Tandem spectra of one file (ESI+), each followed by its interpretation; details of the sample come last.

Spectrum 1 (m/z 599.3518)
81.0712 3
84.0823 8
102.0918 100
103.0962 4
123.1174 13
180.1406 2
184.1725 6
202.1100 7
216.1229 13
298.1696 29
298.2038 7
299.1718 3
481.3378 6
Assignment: Low-mass fragments fit 102.0918 C5H12NO+. No confident formula. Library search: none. It comes off at 2.9 min.

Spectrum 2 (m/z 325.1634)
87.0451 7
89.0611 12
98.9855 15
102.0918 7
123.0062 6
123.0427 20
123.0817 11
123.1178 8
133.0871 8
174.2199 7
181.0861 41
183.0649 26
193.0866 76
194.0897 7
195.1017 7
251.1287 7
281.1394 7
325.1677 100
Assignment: Low-mass fragments fit 133.0871 C6H13O3+, 102.0918 C5H12NO+, 87.0451 C4H7O2+. Ranked ion formulas (unconfirmed): C11H26N4O5P+ 0.23; C17H25O6+ 0.10. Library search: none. It comes off at 3.1 min.

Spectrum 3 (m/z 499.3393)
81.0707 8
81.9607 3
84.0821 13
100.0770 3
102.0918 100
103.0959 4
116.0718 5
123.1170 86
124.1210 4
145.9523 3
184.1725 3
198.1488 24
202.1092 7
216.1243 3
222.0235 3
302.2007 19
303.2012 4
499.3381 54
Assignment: Low-mass fragments fit 102.0918 C5H12NO+, 81.0707 C6H9+. No confident formula. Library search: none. It comes off at 2.8 min.

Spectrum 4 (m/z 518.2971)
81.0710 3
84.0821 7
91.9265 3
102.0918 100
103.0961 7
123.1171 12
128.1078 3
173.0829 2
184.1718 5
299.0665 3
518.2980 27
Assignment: Low-mass fragments fit 102.0918 C5H12NO+. No confident formula. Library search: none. It comes off at 3.0 min.

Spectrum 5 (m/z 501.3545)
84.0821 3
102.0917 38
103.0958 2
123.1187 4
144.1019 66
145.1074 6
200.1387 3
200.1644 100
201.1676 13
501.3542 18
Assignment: Low-mass fragments fit 102.0917 C5H12NO+. Ranked ion formulas (unconfirmed): C26H49N2O7+ 0.30. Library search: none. It comes off at 3.1 min.

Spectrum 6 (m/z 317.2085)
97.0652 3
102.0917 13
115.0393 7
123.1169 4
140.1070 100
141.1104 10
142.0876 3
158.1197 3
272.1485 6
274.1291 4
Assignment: Low-mass fragments fit 115.0393 C5H7O3+, 102.0917 C5H12NO+. Ranked ion formulas (unconfirmed): C15H29N2O5+ 0.17. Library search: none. It comes off at 3.0 min.

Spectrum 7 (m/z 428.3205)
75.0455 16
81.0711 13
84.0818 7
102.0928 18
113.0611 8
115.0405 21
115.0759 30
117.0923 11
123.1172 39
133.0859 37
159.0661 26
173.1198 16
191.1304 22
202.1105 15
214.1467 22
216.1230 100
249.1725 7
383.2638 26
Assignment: Mass differences fit C2H7N to 383.2638. Low-mass fragments fit 115.0759 C6H11O2+, 84.0818 C5H10N+. No confident formula. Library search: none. It comes off at 2.8 min.

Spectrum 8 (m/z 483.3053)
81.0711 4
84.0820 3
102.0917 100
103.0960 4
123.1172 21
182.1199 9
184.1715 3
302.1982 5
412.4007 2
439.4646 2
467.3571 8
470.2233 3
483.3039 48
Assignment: Low-mass fragments fit 102.0917 C5H12NO+. No confident formula. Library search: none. It comes off at 2.9 min.

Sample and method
Listed for the study as a whole: Homo sapiens, environmental samples
Mass spectrometer: Orbitrap (Q-Exactive)
Study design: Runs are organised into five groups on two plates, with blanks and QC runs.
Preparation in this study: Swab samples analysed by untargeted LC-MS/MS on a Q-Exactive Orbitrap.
This injection: material: swab
